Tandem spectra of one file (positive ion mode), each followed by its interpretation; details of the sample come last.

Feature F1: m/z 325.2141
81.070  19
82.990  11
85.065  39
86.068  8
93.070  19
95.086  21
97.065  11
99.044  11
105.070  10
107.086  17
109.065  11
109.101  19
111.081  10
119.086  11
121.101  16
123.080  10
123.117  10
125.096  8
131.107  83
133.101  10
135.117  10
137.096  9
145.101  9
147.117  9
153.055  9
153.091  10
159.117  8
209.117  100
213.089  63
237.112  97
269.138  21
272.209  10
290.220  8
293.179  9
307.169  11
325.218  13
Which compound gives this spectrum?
Best ion formula, uncertain: C15H34O5P+. This scan alone may not settle the call. Estimated probability 0.76. Elutes at 614 s.
Peak formulas, by exact mass: 81.070 = C6H9+; 82.990 = H4O3P+; 85.065 = C5H9O+; 93.070 = C7H9+; 95.086 = C7H11+; 97.065 = C6H9O+; 99.044 = C5H7O2+; 105.070 = C8H9+; 107.086 = C8H11+; 109.065 = C7H9O+; 109.101 = C8H13+; 111.081 = C7H11O+; 119.086 = C9H11+; 123.117 = C9H15+; 125.096 = C8H13O+; 131.107 = C7H15O2+; 135.117 = C10H15+; 137.096 = C9H13O+; 145.101 = C11H13+; 147.117 = C11H15+; 153.091 = C9H13O2+; 159.117 = C12H15+; 213.089 = C7H18O5P+

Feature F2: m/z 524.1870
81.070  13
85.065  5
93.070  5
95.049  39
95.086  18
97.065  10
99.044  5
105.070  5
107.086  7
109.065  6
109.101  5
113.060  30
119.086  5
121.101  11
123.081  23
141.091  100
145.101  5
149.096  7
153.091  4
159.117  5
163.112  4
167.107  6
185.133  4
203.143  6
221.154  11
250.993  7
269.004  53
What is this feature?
Fragments with one fitting formula: 145.101 C11H13+, 141.091 C8H13O2+, 113.060 C6H9O2+, 109.065 C7H9O+, 107.086 C8H11+, 97.065 C6H9O+, 95.086 C7H11+, 95.049 C6H7O+, 93.070 C7H9+, 85.065 C5H9O+, 81.070 C6H9+. Ranked ion formulas (unconfirmed): C25H35NO7PS+, score 0.09. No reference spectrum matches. Elutes at 614 s.

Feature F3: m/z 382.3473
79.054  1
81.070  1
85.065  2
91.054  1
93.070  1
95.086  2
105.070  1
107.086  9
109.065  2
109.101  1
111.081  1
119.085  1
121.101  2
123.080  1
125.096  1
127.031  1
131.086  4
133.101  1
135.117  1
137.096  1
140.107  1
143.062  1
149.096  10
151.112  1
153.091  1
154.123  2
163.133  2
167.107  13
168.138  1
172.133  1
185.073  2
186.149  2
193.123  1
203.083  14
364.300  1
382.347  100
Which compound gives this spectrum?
Fragments with one fitting formula: 172.133 C9H18NO2+, 168.138 C10H18NO+, 163.133 C8H19O3+, 154.123 C9H16NO+, 153.091 C9H13O2+, 151.112 C10H15O+, 140.107 C8H14NO+, 131.086 C10H11+, 125.096 C8H13O+, 119.085 C9H11+, 111.081 C7H11O+, 109.101 C8H13+, 109.065 C7H9O+, 107.086 C8H11+, 105.070 C8H9+, 95.086 C7H11+, 93.070 C7H9+, 91.054 C7H7+, 85.065 C5H9O+, 81.070 C6H9+, 79.054 C6H7+. No confident formula. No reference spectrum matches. Elutes at 615 s.

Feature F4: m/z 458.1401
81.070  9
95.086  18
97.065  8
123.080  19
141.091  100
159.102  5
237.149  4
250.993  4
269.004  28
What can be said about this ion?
Fragments with one fitting formula: 159.102 C8H15O3+, 141.091 C8H13O2+, 97.065 C6H9O+, 95.086 C7H11+, 81.070 C6H9+. Ranked ion formulas (unconfirmed): C18H24N3O11+, score 0.22. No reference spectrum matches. Elutes at 616 s.

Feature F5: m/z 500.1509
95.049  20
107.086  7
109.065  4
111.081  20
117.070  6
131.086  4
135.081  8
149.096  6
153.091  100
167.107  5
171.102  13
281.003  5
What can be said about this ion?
Fragments with one fitting formula: 171.102 C9H15O3+, 153.091 C9H13O2+, 117.070 C9H9+, 111.081 C7H11O+, 107.086 C8H11+, 95.049 C6H7O+. Ranked ion formulas (unconfirmed): C20H26N3O12+, score 0.14. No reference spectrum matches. Elutes at 616 s.

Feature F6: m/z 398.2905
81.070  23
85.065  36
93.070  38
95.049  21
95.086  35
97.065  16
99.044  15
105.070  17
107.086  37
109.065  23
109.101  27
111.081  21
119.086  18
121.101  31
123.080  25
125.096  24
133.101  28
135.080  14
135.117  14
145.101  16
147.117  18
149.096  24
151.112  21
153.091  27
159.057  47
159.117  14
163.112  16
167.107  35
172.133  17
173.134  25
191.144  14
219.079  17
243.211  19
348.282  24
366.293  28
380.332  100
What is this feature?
Best ion formula, uncertain: C22H40NO5+. Estimated probability 0.84. Elutes at 616 s.
Peak formulas, by exact mass: 81.070 = C6H9+; 85.065 = C5H9O+; 93.070 = C7H9+; 95.049 = C6H7O+; 95.086 = C7H11+; 97.065 = C6H9O+; 99.044 = C5H7O2+; 105.070 = C8H9+; 107.086 = C8H11+; 109.065 = C7H9O+; 109.101 = C8H13+; 111.081 = C7H11O+; 119.086 = C9H11+; 125.096 = C8H13O+; 135.117 = C10H15+; 145.101 = C11H13+; 147.117 = C11H15+; 151.112 = C10H15O+; 153.091 = C9H13O2+; 159.117 = C12H15+; 163.112 = C11H15O+; 167.107 = C10H15O2+; 172.133 = C9H18NO2+; 191.144 = C13H19O+

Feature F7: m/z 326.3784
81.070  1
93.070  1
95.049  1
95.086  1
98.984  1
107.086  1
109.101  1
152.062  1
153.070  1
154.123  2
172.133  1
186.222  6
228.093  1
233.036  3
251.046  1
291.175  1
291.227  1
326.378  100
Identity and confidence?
The ion is C22H48N+. Elutes at 618 s.

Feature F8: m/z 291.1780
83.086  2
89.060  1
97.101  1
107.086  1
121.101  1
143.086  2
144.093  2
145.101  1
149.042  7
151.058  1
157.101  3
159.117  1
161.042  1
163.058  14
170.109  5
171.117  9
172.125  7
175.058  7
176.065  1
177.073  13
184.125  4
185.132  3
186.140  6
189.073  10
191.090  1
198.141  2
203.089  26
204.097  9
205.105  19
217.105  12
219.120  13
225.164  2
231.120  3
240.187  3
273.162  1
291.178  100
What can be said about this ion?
Best ion formula, uncertain: C18H27OS+. This scan alone may not settle the call. Estimated probability 0.88. Elutes at 619 s.
Peak formulas, by exact mass: 83.086 = C6H11+; 97.101 = C7H13+; 107.086 = C8H11+; 143.086 = C11H11+; 145.101 = C11H13+; 149.042 = C9H9S+; 151.058 = C9H11S+; 157.101 = C12H13+; 159.117 = C12H15+; 161.042 = C10H9S+; 163.058 = C10H11S+; 170.109 = C13H14+•; 171.117 = C13H15+; 172.125 = C13H16+•; 175.058 = C11H11S+; 177.073 = C11H13S+; 184.125 = C14H16+•; 185.132 = C14H17+; 186.140 = C14H18+•; 189.073 = C12H13S+; 191.090 = C12H15S+; 203.089 = C13H15S+ loss of C5H12O; 204.097 = C13H16S+•; 205.105 = C13H17S+ loss of C5H10O; 217.105 = C14H17S+ loss of C4H10O; 219.120 = C14H19S+ loss of C4H8O; 225.164 = C17H21+ loss of CH6OS; 231.120 = C15H19S+ loss of C3H8O; 240.187 = C18H24+•; 291.178 = precursor

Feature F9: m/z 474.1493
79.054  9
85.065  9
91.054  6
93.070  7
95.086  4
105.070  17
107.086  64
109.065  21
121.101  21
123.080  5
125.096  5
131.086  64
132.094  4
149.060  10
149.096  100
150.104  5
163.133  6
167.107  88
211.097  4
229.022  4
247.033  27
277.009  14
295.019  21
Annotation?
Fragments with one fitting formula: 167.107 C10H15O2+, 163.133 C8H19O3+, 131.086 C10H11+, 109.065 C7H9O+, 107.086 C8H11+, 105.070 C8H9+, 93.070 C7H9+, 91.054 C7H7+, 85.065 C5H9O+, 79.054 C6H7+. No confident formula. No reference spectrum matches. Elutes at 620 s.

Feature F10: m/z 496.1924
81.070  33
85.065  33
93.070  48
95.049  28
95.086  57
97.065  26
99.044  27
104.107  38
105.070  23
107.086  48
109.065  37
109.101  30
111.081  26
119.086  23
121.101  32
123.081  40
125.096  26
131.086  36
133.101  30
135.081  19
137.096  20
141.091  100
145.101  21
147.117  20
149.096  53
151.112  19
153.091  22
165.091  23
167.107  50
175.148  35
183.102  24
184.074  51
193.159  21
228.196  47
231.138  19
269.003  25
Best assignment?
Fragments with one fitting formula: 167.107 C10H15O2+, 165.091 C10H13O2+, 153.091 C9H13O2+, 151.112 C10H15O+, 147.117 C11H15+, 145.101 C11H13+, 141.091 C8H13O2+, 137.096 C9H13O+, 131.086 C10H11+, 125.096 C8H13O+, 119.086 C9H11+, 111.081 C7H11O+, 109.101 C8H13+, 109.065 C7H9O+, 107.086 C8H11+, 105.070 C8H9+, 104.107 C5H14NO+, 99.044 C5H7O2+, 97.065 C6H9O+, 95.086 C7H11+, 95.049 C6H7O+, 93.070 C7H9+, 85.065 C5H9O+, 81.070 C6H9+. Ranked ion formulas (unconfirmed): C22H30N3O10+, score 0.33. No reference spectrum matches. Elutes at 620 s.

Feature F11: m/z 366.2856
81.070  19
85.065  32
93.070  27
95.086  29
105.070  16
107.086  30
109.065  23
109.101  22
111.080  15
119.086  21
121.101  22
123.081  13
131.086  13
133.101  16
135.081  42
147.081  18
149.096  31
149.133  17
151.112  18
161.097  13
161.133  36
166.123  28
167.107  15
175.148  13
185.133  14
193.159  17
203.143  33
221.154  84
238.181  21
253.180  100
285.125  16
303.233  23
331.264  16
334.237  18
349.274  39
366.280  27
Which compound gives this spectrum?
Best ion formula, uncertain: C18H40NO6+. This scan alone may not settle the call. Estimated probability 0.74. Elutes at 620 s.
Peak formulas, by exact mass: 81.070 = C6H9+; 85.065 = C5H9O+; 93.070 = C7H9+; 95.086 = C7H11+; 105.070 = C8H9+; 107.086 = C8H11+; 109.065 = C7H9O+; 109.101 = C8H13+; 111.080 = C7H11O+; 119.086 = C9H11+; 131.086 = C10H11+; 147.081 = C10H11O+; 149.133 = C11H17+; 151.112 = C10H15O+; 161.097 = C11H13O+; 161.133 = C12H17+; 166.123 = C10H16NO+; 167.107 = C10H15O2+; 175.148 = C13H19+; 185.133 = C14H17+; 193.159 = C13H21O+; 253.180 = C15H25O3+

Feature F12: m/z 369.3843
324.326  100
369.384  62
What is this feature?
[M+H]+ of C23H48N2O; probably Stearamidopropyl dimethylamine, CCCCCCCCCCCCCCCCCC(=O)NCCCN(C)C or a near isomer. Class: Fatty Acyls. Estimated probability 0.81. Elutes at 621 s.
Possible structures for C23H48N2O [M+H]+ (probability): Stearamidopropyl dimethylamine, CCCCCCCCCCCCCCCCCC(=O)NCCCN(C)C, p=0.81; not listed, p=0.19
Peak formulas, by exact mass: 324.326 = C21H42NO+ loss of C2H7N; 369.384 = precursor

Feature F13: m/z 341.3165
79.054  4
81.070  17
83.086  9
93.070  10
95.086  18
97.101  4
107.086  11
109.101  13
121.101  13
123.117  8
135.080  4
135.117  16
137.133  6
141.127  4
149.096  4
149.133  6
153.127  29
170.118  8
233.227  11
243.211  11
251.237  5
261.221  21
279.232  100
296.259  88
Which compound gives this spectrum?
Neutral losses: C2H7N to 296.259. Fragments with one fitting formula: 170.118 C9H16NO2+, 153.127 C10H17O+, 149.133 C11H17+, 137.133 C10H17+, 135.117 C10H15+, 123.117 C9H15+, 109.101 C8H13+, 107.086 C8H11+, 95.086 C7H11+, 93.070 C7H9+, 83.086 C6H11+, 81.070 C6H9+. Ranked ion formulas (unconfirmed): C20H41N2O2+, score 0.31. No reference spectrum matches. Elutes at 622 s.

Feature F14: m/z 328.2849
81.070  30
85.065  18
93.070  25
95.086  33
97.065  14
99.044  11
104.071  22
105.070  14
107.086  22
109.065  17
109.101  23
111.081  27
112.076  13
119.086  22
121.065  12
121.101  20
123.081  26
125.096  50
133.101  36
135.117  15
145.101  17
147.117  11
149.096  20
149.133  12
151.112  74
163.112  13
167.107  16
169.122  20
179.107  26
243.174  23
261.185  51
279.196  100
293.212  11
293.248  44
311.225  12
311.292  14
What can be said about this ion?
Best ion formula, uncertain: C19H38NO3+. Estimated probability 0.75. Elutes at 623 s.
Peak formulas, by exact mass: 81.070 = C6H9+; 85.065 = C5H9O+; 93.070 = C7H9+; 95.086 = C7H11+; 97.065 = C6H9O+; 99.044 = C5H7O2+; 105.070 = C8H9+; 107.086 = C8H11+; 109.065 = C7H9O+; 109.101 = C8H13+; 111.081 = C7H11O+; 119.086 = C9H11+; 121.065 = C8H9O+; 125.096 = C8H13O+; 135.117 = C10H15+; 145.101 = C11H13+; 147.117 = C11H15+; 149.133 = C11H17+; 151.112 = C10H15O+; 163.112 = C11H15O+; 167.107 = C10H15O2+; 169.122 = C10H17O2+; 179.107 = C11H15O2+; 293.248 = C19H33O2+ loss of H2O + NH3

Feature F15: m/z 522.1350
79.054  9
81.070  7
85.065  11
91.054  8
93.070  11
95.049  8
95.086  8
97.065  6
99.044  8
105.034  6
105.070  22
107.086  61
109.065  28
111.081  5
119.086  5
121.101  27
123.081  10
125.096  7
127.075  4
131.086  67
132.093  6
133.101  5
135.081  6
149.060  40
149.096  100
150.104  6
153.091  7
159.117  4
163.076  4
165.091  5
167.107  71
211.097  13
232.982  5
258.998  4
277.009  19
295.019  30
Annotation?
Fragments with one fitting formula: 167.107 C10H15O2+, 153.091 C9H13O2+, 131.086 C10H11+, 125.096 C8H13O+, 119.086 C9H11+, 111.081 C7H11O+, 109.065 C7H9O+, 107.086 C8H11+, 105.070 C8H9+, 99.044 C5H7O2+, 97.065 C6H9O+, 95.086 C7H11+, 95.049 C6H7O+, 93.070 C7H9+, 91.054 C7H7+, 85.065 C5H9O+, 81.070 C6H9+, 79.054 C6H7+. No confident formula. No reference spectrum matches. Elutes at 624 s.

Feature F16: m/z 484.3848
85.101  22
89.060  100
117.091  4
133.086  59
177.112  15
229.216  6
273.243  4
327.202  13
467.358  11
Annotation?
Tentatively CCCCCCCCCCOCCOCCOCCOCCOCCOCCOCCO or a related isomer (C24H50O8, [M+NH4]+). Class: Organooxygen compounds. Estimated probability 0.65. Elutes at 625 s.
Possible structures for C24H50O8 [M+NH4]+ (probability): CCCCCCCCCCOCCOCCOCCOCCOCCOCCOCCO, p=0.65; not listed, p=0.35
Peak formulas, by exact mass: 85.101 = C6H13+; 89.060 = C4H9O2+; 117.091 = C6H13O2+; 177.112 = C8H17O4+; 229.216 = C14H29O2+; 327.202 = C14H31O8+; 467.358 = C24H51O8+ loss of NH3

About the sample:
Source given for the study: environmental samples
Acquired on: Q Exactive
Study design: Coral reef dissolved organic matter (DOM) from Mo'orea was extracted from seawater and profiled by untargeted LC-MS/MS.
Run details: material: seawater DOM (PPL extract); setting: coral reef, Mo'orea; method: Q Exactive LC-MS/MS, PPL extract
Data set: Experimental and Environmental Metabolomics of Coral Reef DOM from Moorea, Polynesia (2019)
